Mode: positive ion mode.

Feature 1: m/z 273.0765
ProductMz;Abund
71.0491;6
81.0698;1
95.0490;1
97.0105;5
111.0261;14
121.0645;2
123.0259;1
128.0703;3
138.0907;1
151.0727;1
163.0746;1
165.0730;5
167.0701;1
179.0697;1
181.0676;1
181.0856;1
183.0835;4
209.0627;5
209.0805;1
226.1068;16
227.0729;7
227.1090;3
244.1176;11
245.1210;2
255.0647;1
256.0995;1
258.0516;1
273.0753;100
Small ions: 167.0701 C9H11O3+, 128.0703 C6H10NO2+, 121.0645 C8H9O+, 95.0490 C6H7O+, 71.0491 C4H7O+. No formula scored well. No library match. RT 2.8 min.

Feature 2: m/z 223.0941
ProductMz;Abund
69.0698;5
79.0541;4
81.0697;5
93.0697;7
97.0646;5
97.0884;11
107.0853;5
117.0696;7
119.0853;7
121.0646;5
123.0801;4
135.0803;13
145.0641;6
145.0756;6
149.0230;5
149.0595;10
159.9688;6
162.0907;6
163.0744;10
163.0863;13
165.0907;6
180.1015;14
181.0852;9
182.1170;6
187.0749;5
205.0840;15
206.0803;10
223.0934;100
C10H16NaO4+; most likely C10H16O4 as [M+Na]+. No structure assigned. RT 2.8 min.
Peaks:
69.0698 C5H9+ loss of C5H7NaO4
79.0541 C6H7+ loss of C4H9NaO4
81.0697 C6H9+ loss of C4H7NaO4
93.0697 C7H9+ loss of C3H7NaO4
97.0646 C6H9O+ loss of C4H7NaO3
107.0853 C8H11+ loss of C2H5NaO4
117.0696 C9H9+ loss of CH7NaO4
119.0853 C9H11+ loss of CH5NaO4
121.0646 C8H9O+ loss of C2H7NaO3
123.0801 C8H11O+ loss of C2H5NaO3
135.0803 C9H11O+ loss of CH5NaO3
145.0641 C10H9O+ loss of H7NaO3
149.0595 C9H9O2+ loss of CH7NaO2
163.0744 C10H11O2+ loss of H5NaO2
165.0907 C10H13O2+ loss of H3NaO2
181.0852 C10H13O3+ loss of H3NaO
205.0840 C10H14NaO3+ loss of H2O
223.0934 C10H16NaO4+ (precursor)

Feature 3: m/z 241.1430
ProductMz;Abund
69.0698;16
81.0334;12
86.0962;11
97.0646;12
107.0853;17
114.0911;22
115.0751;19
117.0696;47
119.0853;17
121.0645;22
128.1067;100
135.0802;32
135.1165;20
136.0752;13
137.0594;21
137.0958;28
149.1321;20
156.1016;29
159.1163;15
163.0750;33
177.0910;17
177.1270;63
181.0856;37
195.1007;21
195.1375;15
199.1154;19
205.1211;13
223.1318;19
Losses from the precursor: H2O to 223.1318, CH2O2 to 195.1375, C2H6O to 195.1007, CH2O2 + H2O to 177.1270. Small ions: 149.1321 C11H17+, 137.0958 C9H13O+, 135.1165 C10H15+, 135.0802 C9H11O+, 121.0645 C8H9O+, 119.0853 C9H11+, 115.0751 C6H11O2+, 107.0853 C8H11+, 97.0646 C6H9O+, 86.0962 C5H12N+, 81.0334 C5H5O+, 69.0698 C5H9+. No formula scored well. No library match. RT 2.8 min.

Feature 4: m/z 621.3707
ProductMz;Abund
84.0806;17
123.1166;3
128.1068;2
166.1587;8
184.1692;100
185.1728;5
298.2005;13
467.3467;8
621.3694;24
Small ions: 166.1587 C11H20N+, 84.0806 C5H10N+. Commonly read as 84.0806 (lysine or pipecolate immonium), though other structures fit. No formula scored well. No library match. RT 2.8 min.

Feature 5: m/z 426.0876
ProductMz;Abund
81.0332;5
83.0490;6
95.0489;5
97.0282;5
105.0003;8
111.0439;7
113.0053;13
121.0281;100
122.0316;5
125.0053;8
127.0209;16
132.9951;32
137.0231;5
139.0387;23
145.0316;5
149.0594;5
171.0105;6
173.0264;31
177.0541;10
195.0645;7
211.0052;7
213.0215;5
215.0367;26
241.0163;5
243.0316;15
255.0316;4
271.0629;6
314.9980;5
C15H24NO9S2+; most likely C15H20O9S2 as [M+NH4]+. No structure assigned. RT 2.9 min.
Peaks:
81.0332 C5H5O+
83.0490 C5H7O+
95.0489 C6H7O+
97.0282 C5H5O2+
105.0003 C3H5O2S+
111.0439 C6H7O2+
113.0053 C5H5OS+
121.0281 C7H5O2+
125.0053 C6H5OS+
127.0209 C6H7OS+
132.9951 C4H5O3S+
137.0231 C7H5O3+
139.0387 C7H7O3+
145.0316 C6H9O2S+
149.0594 C9H9O2+
171.0105 C7H7O3S+
173.0264 C7H9O3S+
177.0541 C10H9O3+
195.0645 C10H11O4+
211.0052 C9H7O4S+
213.0215 C9H9O4S+
215.0367 C9H11O4S+
241.0163 C10H9O5S+ loss of C5H15NO4S
243.0316 C10H11O5S+ loss of C5H13NO4S
255.0316 C11H11O5S+ loss of C4H13NO4S
271.0629 C12H15O5S+ loss of C3H9NO4S
314.9980 C12H11O6S2+ loss of C3H13NO3

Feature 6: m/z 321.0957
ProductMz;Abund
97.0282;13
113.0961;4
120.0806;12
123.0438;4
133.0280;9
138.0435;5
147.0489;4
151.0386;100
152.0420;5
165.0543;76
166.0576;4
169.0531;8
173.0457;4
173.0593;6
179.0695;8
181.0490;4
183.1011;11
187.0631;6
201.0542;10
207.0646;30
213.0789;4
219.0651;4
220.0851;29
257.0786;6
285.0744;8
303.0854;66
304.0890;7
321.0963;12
Losses from the precursor: H2O to 303.0854. Small ions: 120.0806 C8H10N+, 97.0282 C5H5O2+. No formula scored well. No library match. RT 2.8 min.

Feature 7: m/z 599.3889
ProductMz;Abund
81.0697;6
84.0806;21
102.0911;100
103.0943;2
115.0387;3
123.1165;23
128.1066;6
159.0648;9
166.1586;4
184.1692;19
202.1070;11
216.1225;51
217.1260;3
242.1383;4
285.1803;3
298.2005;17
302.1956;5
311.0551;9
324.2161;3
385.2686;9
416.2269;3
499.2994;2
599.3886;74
Candidate ion formulas, none certain: C31H55N2O9+ (98% of fragment height). Under C31H55N2O9+: fragments: 385.2686 C20H37N2O5+, 302.1956 C15H28NO5+, 298.2005 C16H28NO4+, 216.1225 C10H18NO4+, 202.1070 C9H16NO4+, 184.1692 C11H22NO+, 166.1586 C11H20N+, 159.0648 C7H11O4+, 128.1066 C7H14NO+, 123.1165 C9H15+, 102.0911 C5H12NO+, 84.0806 C5H10N+, 81.0697 C6H9+. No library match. RT 2.9 min.

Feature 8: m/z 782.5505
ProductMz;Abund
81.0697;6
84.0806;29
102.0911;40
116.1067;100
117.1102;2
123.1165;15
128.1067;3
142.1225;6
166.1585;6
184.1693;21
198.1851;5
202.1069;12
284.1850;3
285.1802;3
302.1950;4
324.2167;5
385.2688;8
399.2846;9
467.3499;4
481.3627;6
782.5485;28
Small ions: 166.1585 C11H20N+, 142.1225 C8H16NO+, 123.1165 C9H15+, 116.1067 C6H14NO+, 102.0911 C5H12NO+, 84.0806 C5H10N+, 81.0697 C6H9+. Commonly read as 84.0806 (lysine or pipecolate immonium), though other structures fit. No formula scored well. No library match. RT 2.8 min.

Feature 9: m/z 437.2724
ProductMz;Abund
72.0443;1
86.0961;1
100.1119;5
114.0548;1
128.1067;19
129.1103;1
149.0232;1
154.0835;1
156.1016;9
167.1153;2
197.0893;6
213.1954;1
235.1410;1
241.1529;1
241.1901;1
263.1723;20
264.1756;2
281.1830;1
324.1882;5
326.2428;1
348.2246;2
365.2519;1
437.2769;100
Small ions: 156.1016 C8H14NO2+, 128.1067 C7H14NO+, 100.1119 C6H14N+, 72.0443 C3H6NO+. No formula scored well. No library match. RT 2.9 min.

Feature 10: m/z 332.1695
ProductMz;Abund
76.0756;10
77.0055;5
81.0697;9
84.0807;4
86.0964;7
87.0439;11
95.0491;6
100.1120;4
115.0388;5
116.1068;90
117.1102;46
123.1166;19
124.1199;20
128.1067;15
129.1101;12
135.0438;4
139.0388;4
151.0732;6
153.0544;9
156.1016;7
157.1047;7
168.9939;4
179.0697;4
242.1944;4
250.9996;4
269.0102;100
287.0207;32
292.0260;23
Ion formula probably C15H26NO7+. This spectrum alone may not be enough to confirm it. Much of the strong signal is not assigned to this ion. RT 2.7 min.

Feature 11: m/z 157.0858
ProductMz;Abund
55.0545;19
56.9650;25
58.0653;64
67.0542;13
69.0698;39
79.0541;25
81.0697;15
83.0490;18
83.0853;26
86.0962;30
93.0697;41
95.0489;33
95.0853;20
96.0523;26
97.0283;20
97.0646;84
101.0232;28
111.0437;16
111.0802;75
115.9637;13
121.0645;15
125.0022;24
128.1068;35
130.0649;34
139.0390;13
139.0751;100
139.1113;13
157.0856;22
Losses from the precursor: H2O to 139.0751, CH2O2 to 111.0802, C2H4O2 to 97.0646, CH2O2 + H2O to 93.0697. Small ions: 111.0802 C7H11O+, 111.0437 C6H7O2+, 101.0232 C4H5O3+, 97.0646 C6H9O+, 97.0283 C5H5O2+, 95.0853 C7H11+, 95.0489 C6H7O+, 93.0697 C7H9+, 83.0853 C6H11+, 83.0490 C5H7O+, 81.0697 C6H9+, 79.0541 C6H7+, 69.0698 C5H9+, 67.0542 C5H7+, 55.0545 C4H7+. No formula scored well. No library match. RT 2.8 min.

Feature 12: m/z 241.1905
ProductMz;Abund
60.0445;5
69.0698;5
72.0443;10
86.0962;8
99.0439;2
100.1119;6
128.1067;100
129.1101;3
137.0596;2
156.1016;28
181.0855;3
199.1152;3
Ion formula probably C13H25N2O2+. RT 2.9 min.
Peaks:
60.0445 C2H6NO+ loss of C11H19NO
69.0698 C5H9+ loss of C8H16N2O2
72.0443 C3H6NO+ loss of C10H19NO
86.0962 C5H12N+ loss of C8H13NO2
100.1119 C6H14N+ loss of C7H11NO2
128.1067 C7H14NO+ loss of C6H11NO
156.1016 C8H14NO2+ loss of C5H11N

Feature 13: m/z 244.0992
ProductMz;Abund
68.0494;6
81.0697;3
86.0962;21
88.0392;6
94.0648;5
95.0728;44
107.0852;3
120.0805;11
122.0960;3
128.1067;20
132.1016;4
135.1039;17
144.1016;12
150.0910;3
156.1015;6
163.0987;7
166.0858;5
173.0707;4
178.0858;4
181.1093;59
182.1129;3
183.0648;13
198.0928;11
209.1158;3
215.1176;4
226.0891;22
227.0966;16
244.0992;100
Losses from the precursor: H2O to 226.0891, CH2O2 to 198.0928. Candidate ion formulas, none certain: C11H18NO3S+ (84% of fragment height). Top candidate: [M+H]+ of C11H17NO3S. Under C11H18NO3S+: peaks explained: 226.0891 C11H16NO2S+, 178.0858 C10H12NO2+, 166.0858 C9H12NO2+, 156.1015 C8H14NO2+, 150.0910 C9H12NO+, 144.1016 C7H14NO2+, 132.1016 C6H14NO2+, 128.1067 C7H14NO+, 122.0960 C8H12N+, 120.0805 C8H10N+, 107.0852 C8H11+, 94.0648 C6H8N+, 88.0392 C3H6NO2+, 86.0962 C5H12N+, 81.0697 C6H9+, 68.0494 C4H6N+. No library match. RT 2.8 min.

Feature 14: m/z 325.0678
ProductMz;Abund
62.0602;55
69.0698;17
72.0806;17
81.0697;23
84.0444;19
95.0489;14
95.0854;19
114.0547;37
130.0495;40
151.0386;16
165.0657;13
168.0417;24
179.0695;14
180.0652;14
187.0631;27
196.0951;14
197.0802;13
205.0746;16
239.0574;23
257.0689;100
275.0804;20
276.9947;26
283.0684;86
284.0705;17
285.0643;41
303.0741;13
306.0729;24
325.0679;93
Ion formula C13H18KO7+; adduct and structure open. This ion alone may not settle the call. Much of the strong signal is not assigned to this ion. RT 2.8 min.

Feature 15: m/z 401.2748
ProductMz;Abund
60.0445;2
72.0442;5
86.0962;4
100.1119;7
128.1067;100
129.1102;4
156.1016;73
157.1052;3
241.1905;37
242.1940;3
Candidate ion formulas, none certain: C19H37N4O5+ (83% of fragment height). Top candidate: [M+H]+ of C19H36N4O5. Under C19H37N4O5+: peaks explained: 241.1905 C13H25N2O2+, 156.1016 C8H14NO2+, 128.1067 C7H14NO+, 100.1119 C6H14N+, 86.0962 C5H12N+, 72.0442 C3H6NO+. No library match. RT 2.8 min.

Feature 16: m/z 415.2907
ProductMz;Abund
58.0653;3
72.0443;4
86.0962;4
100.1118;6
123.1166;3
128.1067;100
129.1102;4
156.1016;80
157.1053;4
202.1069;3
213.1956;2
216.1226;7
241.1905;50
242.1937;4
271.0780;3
Candidate ion formulas, none certain: C20H39N4O5+ (84% of fragment height). Top candidate: [M+H]+ of C20H38N4O5. Under C20H39N4O5+: fragments: 241.1905 C13H25N2O2+, 216.1226 C10H18NO4+, 156.1016 C8H14NO2+, 128.1067 C7H14NO+, 100.1118 C6H14N+, 86.0962 C5H12N+, 72.0443 C3H6NO+. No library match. RT 2.8 min.

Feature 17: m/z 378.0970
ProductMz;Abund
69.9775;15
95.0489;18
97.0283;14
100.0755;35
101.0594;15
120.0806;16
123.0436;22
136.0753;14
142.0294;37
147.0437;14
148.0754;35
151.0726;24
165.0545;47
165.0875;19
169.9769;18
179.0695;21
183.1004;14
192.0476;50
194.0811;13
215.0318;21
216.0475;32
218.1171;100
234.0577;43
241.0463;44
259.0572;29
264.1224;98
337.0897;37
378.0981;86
Small ions: 136.0753 C8H10NO+, 123.0436 C7H7O2+, 120.0806 C8H10N+, 101.0594 C5H9O2+, 100.0755 C5H10NO+, 97.0283 C5H5O2+, 95.0489 C6H7O+. Commonly read as 120.0806 (phenylalanine immonium), though other structures fit. Candidate ion formulas, none certain: C16H21NNaO6S+ (88% of fragment height). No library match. RT 2.9 min.

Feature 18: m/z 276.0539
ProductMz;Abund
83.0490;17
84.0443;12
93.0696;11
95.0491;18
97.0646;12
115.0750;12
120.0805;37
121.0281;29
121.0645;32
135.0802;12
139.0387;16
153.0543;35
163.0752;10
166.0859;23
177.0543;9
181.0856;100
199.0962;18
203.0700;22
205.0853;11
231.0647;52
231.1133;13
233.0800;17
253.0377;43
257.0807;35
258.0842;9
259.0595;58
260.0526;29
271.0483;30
Small ions: 153.0543 C8H9O3+, 139.0387 C7H7O3+, 135.0802 C9H11O+, 121.0645 C8H9O+, 120.0805 C8H10N+, 115.0750 C6H11O2+, 97.0646 C6H9O+, 95.0491 C6H7O+, 93.0696 C7H9+, 84.0443 C4H6NO+, 83.0490 C5H7O+. Commonly read as 120.0805 (phenylalanine immonium), though other structures fit. No formula scored well. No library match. RT 2.8 min.

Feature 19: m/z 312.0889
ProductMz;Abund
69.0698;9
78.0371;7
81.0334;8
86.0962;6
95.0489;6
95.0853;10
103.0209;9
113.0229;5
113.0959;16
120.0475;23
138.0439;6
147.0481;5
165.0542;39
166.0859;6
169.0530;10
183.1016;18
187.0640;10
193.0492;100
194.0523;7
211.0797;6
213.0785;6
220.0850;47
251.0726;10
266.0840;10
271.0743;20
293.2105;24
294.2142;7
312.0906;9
Ion formula probably C14H18NO5S+. This ion alone may not settle the call. RT 2.8 min.
Peaks:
69.0698 C5H9+
78.0371 C2H8NS+
81.0334 C5H5O+
86.0962 C5H12N+
95.0489 C6H7O+
95.0853 C7H11+
103.0209 C4H7OS+
113.0229 C5H5O3+ loss of C9H13NO2S
113.0959 C7H13O+ loss of C7H5NO4S
120.0475 C4H10NOS+ loss of C10H8O4
147.0481 C6H11O2S+ loss of C8H7NO3
165.0542 C9H9O3+ loss of C5H9NO2S
166.0859 C9H12NO2+ loss of C5H6O3S
169.0530 C5H13O4S+ loss of C9H5NO
183.1016 C10H15O3+ loss of C4H3NO2S
193.0492 C10H9O4+ loss of C4H9NOS
251.0726 C13H15O3S+ loss of CH3NO2
266.0840 C13H16NO3S+ loss of CH2O2
312.0906 C14H18NO5S+ (precursor)

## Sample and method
Organism or sample type: Alternaria
Instrument: Q Exactive
Sample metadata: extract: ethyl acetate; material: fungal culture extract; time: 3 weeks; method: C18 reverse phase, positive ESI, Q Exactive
Title: Chemical and Genetic Fungal Diversity
Keywords: LCMS, ALTERNARIA
